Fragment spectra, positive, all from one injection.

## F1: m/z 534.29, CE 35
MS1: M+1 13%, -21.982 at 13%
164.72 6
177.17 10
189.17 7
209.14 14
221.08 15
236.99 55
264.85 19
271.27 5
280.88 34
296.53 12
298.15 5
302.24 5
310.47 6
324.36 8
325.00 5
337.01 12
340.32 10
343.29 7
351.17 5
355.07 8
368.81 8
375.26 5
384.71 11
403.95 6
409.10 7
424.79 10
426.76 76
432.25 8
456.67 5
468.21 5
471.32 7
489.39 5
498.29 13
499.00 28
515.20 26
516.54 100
Ion formula C24H50KNO7P+; adduct and structure open. This ion alone may not settle the call. Retention 5330 s.

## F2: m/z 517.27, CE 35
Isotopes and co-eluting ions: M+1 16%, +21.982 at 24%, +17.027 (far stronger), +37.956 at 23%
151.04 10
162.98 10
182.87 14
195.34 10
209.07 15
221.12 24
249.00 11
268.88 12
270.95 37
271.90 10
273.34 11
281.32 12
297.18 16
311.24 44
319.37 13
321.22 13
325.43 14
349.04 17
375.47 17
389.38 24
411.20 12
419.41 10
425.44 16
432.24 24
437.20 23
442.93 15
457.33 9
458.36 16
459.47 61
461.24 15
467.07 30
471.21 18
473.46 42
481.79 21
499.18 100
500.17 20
Tentative composition C24H47KO7P+. This ion alone may not settle the call. Retention 5306 s.

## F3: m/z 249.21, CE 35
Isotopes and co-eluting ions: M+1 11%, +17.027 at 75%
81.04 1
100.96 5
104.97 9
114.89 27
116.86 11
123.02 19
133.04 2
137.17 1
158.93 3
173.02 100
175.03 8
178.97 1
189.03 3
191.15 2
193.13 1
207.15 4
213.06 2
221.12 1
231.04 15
Ion formula C13H29O4+; adduct and structure open. A better scan would help confirm this. Retention 5340 s.

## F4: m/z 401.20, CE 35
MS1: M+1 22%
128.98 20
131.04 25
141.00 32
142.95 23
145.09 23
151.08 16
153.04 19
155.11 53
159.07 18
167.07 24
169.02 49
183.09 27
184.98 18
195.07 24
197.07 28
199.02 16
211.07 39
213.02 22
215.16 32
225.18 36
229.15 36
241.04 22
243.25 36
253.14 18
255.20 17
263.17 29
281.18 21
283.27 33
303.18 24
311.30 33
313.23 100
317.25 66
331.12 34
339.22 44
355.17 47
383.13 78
Ion formula C23H29O6+; adduct and structure open. A better scan would help confirm this. Retention 5304 s.

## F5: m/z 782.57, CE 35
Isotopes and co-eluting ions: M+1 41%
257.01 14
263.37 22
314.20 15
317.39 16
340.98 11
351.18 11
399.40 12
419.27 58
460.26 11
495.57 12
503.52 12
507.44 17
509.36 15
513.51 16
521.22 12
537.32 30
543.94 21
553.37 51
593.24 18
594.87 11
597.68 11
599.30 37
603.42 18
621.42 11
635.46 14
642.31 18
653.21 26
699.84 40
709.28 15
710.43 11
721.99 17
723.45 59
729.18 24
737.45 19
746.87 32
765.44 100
Tentative composition C44H81NO8P+. This spectrum alone may not be enough to confirm it. Retention 5338 s.

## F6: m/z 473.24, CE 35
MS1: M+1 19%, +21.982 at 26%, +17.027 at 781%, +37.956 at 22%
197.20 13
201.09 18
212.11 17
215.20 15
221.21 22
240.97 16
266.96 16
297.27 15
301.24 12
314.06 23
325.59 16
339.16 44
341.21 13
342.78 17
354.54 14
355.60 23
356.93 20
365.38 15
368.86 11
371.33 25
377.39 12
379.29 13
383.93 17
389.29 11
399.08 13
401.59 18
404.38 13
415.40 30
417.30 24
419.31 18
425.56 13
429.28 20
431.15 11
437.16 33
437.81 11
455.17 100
Tentative composition C24H33N4O6+. This spectrum alone may not be enough to confirm it. Retention 5339 s.

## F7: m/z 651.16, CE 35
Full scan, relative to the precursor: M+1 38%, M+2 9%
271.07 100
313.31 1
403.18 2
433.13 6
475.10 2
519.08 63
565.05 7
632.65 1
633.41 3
Tentative composition C29H31O17+. This spectrum alone may not be enough to confirm it. Retention 5334 s.

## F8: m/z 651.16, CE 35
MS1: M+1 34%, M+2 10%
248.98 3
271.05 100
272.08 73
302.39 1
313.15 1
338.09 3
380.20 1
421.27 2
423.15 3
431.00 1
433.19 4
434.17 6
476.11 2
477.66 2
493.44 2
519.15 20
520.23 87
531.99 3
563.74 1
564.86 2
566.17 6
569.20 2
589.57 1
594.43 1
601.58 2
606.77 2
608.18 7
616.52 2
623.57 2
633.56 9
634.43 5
Ion formula C29H31O17+; adduct and structure open. A better scan would help confirm this. Retention 5312 s.

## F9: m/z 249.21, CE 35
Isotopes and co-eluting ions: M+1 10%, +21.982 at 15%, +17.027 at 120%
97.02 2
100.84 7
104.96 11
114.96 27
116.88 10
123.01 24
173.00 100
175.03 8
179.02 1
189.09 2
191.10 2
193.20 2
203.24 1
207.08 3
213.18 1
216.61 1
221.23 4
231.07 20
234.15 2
Ion formula C13H29O4+; adduct and structure open. A better scan would help confirm this. Retention 5339 s.

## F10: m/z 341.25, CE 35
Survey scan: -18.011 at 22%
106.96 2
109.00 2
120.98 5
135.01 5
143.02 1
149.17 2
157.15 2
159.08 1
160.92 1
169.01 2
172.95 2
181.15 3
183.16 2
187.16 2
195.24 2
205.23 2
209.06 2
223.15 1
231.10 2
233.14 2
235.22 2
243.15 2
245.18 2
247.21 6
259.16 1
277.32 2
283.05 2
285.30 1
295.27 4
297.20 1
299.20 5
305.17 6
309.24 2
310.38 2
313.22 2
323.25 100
Tentative composition C23H33O2+. This spectrum alone may not be enough to confirm it. Retention 5315 s.

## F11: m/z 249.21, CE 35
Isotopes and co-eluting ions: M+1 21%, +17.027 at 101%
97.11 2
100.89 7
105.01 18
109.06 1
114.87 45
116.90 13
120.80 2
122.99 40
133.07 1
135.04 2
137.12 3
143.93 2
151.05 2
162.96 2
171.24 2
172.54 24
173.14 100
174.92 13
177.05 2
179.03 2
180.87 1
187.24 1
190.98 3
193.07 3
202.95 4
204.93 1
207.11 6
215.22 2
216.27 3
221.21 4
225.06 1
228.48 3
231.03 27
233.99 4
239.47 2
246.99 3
Ion formula C13H29O4+; adduct and structure open. A better scan would help confirm this. Retention 5306 s.

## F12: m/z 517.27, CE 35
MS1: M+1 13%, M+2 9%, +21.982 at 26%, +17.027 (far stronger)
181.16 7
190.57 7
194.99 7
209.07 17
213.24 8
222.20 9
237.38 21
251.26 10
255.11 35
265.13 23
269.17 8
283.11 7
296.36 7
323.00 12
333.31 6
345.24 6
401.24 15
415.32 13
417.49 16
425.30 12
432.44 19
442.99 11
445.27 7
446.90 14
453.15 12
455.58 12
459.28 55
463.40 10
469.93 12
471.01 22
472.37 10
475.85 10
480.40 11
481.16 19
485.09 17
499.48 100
Tentative composition C24H47KO7P+. This ion alone may not settle the call. Retention 5304 s.

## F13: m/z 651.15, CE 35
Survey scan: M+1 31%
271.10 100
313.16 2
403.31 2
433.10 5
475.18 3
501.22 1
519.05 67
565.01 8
Tentative composition C29H31O17+. This spectrum alone may not be enough to confirm it. Retention 5336 s.

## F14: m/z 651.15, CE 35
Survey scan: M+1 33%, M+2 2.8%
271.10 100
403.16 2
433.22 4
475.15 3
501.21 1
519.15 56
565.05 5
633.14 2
Tentative composition C29H31O17+. This spectrum alone may not be enough to confirm it. Retention 5338 s.

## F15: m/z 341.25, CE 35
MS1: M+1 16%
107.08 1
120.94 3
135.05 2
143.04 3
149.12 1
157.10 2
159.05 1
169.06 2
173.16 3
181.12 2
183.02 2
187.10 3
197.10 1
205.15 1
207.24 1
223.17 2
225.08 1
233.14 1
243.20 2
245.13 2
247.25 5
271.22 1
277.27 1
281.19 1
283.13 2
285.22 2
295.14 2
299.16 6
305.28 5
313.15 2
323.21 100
Tentative composition C20H37O2S+. A better scan would help confirm this. Retention 5321 s.

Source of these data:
Listed for the study as a whole: Petroselinum crispum, blank sample
MS platform: LTQ-FT (Thermo Fisher Scientific)
Run details: cultivar: Paramount; tissue: shoot; treatment: greenhouse grown, 15N labeled
Study: LC-MS analysis of parsley
